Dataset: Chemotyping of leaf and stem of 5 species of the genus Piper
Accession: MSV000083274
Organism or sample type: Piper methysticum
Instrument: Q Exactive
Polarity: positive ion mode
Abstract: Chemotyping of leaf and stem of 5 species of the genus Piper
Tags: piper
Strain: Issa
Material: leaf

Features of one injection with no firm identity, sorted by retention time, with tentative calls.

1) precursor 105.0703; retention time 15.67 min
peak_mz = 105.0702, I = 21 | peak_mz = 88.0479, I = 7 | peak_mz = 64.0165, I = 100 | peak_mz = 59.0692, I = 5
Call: Ion formula probably C8H9+. May be an in-source fragment. Much of the strong signal is not assigned to this ion.

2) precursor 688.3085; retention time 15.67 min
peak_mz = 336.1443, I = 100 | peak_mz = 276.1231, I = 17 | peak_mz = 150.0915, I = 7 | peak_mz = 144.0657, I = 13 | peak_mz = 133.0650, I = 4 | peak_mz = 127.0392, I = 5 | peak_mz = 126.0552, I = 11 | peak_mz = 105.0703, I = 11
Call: Candidate ion formulas, none certain: C34H46N3O12+ (score 0.15, explains 94%). By mass alone: 150.0915 C9H12NO+, 144.0657 C6H10NO3+, 126.0552 C6H8NO2+, 105.0703 C8H9+.

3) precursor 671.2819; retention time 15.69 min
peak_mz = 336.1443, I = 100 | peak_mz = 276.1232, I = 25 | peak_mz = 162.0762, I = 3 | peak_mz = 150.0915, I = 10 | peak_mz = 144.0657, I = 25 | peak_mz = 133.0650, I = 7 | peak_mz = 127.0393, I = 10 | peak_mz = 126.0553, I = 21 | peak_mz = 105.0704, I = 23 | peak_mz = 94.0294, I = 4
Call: The ion at 336.1443 would be the monomer if this is a proton-bound dimer. Candidate ion formulas, none certain: C34H43N2O12+ (score 0.25, explains 85%). By mass alone: 150.0915 C9H12NO+, 144.0657 C6H10NO3+, 127.0393 C6H7O3+, 126.0553 C6H8NO2+, 105.0704 C8H9+.

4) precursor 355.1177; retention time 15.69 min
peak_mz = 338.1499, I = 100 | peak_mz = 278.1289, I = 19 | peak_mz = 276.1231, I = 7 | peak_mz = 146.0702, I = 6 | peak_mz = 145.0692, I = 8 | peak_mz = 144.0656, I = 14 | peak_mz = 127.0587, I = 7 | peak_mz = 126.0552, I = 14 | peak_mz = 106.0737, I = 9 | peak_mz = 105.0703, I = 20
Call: By mass alone: 144.0656 C6H10NO3+, 126.0552 C6H8NO2+, 105.0703 C8H9+.

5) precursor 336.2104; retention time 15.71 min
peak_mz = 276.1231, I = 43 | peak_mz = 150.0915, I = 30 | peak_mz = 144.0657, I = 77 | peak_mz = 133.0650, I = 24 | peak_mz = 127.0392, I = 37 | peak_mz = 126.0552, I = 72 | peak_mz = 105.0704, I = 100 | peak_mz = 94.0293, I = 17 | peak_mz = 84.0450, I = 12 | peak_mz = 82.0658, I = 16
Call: By mass alone: 150.0915 C9H12NO+, 127.0392 C6H7O3+, 126.0552 C6H8NO2+, 105.0704 C8H9+, 94.0293 C5H4NO+.

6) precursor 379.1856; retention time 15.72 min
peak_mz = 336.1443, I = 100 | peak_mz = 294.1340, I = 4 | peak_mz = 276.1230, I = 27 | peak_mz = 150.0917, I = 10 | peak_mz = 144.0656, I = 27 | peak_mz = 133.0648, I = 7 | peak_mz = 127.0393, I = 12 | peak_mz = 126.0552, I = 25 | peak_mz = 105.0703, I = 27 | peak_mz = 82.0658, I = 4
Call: By mass alone: 150.0917 C9H12NO+, 144.0656 C6H10NO3+, 127.0393 C6H7O3+, 126.0552 C6H8NO2+, 105.0703 C8H9+.

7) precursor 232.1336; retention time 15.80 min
peak_mz = 232.1337, I = 10, ion = C14H18NO2+ precursor | peak_mz = 214.1228, I = 6, ion = C14H16NO+ (loss of H2O) | peak_mz = 186.0997, I = 10 | peak_mz = 150.0915, I = 8, ion = C9H12NO+ (loss of C5H6O) | peak_mz = 148.0759, I = 28, ion = C9H10NO+ (loss of C5H8O) | peak_mz = 133.0649, I = 6, ion = C9H9O+ (loss of C5H9NO) | peak_mz = 116.0580, I = 14 | peak_mz = 115.0545, I = 7, ion = C9H7+ | peak_mz = 105.0703, I = 10, ion = C8H9+ | peak_mz = 82.0658, I = 100, ion = C5H8N+
Call: Ion C14H18NO2+, likely [M+H]+ of C14H17NO2; structure open.

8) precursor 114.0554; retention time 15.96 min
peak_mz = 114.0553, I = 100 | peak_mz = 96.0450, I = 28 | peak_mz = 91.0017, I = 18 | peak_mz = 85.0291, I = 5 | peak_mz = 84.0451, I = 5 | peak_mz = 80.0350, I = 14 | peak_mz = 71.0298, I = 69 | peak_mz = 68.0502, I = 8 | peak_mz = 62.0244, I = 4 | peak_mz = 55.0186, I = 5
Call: Ion formula C5H8NO2+; adduct and structure open.

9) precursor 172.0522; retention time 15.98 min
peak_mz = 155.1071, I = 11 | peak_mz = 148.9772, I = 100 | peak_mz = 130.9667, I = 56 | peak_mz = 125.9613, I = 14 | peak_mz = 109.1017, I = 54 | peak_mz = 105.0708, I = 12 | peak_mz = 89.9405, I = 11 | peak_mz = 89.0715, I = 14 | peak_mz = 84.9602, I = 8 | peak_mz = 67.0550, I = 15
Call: Not annotated.

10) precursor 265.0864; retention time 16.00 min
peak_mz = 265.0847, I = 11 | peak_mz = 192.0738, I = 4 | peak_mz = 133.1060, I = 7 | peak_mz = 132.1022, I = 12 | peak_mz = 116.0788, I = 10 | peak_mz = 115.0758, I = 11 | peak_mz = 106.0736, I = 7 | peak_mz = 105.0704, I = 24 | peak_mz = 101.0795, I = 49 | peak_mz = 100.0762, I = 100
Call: By mass alone: 132.1022 C6H14NO2+, 115.0758 C6H11O2+, 100.0762 C5H10NO+.

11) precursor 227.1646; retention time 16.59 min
peak_mz = 227.1618, I = 5, ion = C13H23O3+ precursor | peak_mz = 209.1538, I = 100, ion = C13H21O2+ (loss of H2O) | peak_mz = 163.0025, I = 11 | peak_mz = 153.0916, I = 3 | peak_mz = 144.9920, I = 6 | peak_mz = 113.9640, I = 2 | peak_mz = 100.1124, I = 2 | peak_mz = 90.9772, I = 13 | peak_mz = 84.9604, I = 3
Call: Ion C13H23O3+, likely [M+H]+ of C13H22O3; structure open.

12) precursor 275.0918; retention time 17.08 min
peak_mz = 275.0913, I = 100, ion = C15H15O5+ precursor | peak_mz = 247.0966, I = 16, ion = C14H15O4+ (loss of CO) | peak_mz = 243.0646, I = 4, ion = C14H11O4+ (loss of CH4O) | peak_mz = 229.0860, I = 4, ion = C14H13O3+ (loss of CH2O2) | peak_mz = 225.0546, I = 5, ion = C14H9O3+ (loss of CH6O2) | peak_mz = 215.0705, I = 16, ion = C13H11O3+ (loss of C2H4O2) | peak_mz = 210.9507, I = 8 | peak_mz = 187.0756, I = 5, ion = C12H11O2+ (loss of C3H4O3) | peak_mz = 177.0547, I = 19, ion = C10H9O3+ (loss of C5H6O2) | peak_mz = 159.0441, I = 26, ion = C10H7O2+
Call: Tentatively 11-Hydroxyyangonin, COc1cc(C=Cc2ccc(OC)c(O)c2)oc(=O)c1 or a related isomer (C15H14O5, [M+H]+). Likely class: Kavalactones.
Candidates for C15H14O5 [M+H]+, with the chance of each: 11-Hydroxyyangonin, COc1cc(C=Cc2ccc(OC)c(O)c2)oc(=O)c1: 11% | 11-Methoxynoryangonin, COc1cc(C=Cc2ccc(O)c(OC)c2)oc(=O)c1: 11% | none of these: 78%

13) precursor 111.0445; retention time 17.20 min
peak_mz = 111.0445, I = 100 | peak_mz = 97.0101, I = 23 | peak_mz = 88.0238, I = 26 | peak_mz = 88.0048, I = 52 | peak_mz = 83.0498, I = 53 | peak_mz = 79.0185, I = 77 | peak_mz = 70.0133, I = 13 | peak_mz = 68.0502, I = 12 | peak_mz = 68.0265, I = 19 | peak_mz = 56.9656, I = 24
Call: Ion formula C6H7O2+; adduct and structure open.

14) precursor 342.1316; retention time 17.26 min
peak_mz = 342.1315, I = 100, ion = C17H21NNaO5+ precursor | peak_mz = 282.1102, I = 34, ion = C15H17NNaO3+ (loss of C2H4O2) | peak_mz = 267.0867, I = 1 | peak_mz = 111.0445, I = 17, ion = C6H7O2+
Call: Ion formula probably C17H21NNaO5+.

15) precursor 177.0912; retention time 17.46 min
peak_mz = 177.0911, I = 100, ion = C11H13O2+ precursor | peak_mz = 162.0677, I = 3, ion = C10H10O2+• | peak_mz = 146.9616, I = 3 | peak_mz = 146.0727, I = 15, ion = C10H10O+• | peak_mz = 135.9458, I = 2 | peak_mz = 128.9510, I = 8 | peak_mz = 121.0649, I = 6, ion = C8H9O+ (loss of C3H4O) | peak_mz = 118.0865, I = 14 | peak_mz = 101.0600, I = 3, ion = C5H9O2+ (loss of C6H4) | peak_mz = 59.0499, I = 3, ion = C3H7O+
Call: Ion formula probably C11H13O2+.
Candidates, with the chance of each: 3,4-dimethoxycinnamyl alcohol, COc1ccc(C=CCO)cc1OC as [M+H-H2O]+: 10% | 6-methoxy-2-methyl-2H-chromene, COc1ccc2c(c1)C=CC(C)O2 as [M+H]+: 7% | none of these: 83%
